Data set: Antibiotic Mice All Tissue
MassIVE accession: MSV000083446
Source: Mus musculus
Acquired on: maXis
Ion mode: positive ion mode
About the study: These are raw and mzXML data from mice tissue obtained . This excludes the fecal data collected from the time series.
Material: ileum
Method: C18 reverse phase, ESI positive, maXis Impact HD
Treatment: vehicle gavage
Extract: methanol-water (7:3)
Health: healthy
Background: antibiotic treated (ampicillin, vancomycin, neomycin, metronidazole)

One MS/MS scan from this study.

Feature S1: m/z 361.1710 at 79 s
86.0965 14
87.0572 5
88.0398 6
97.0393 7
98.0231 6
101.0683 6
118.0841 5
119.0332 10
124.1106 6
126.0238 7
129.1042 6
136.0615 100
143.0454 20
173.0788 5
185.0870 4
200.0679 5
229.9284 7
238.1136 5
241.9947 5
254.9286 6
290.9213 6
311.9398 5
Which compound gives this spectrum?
Fragments with one fitting formula: 98.0231 C4H4NO2+, 97.0393 C4H5N2O+, 88.0398 C3H6NO2+, 86.0965 C5H12N+.
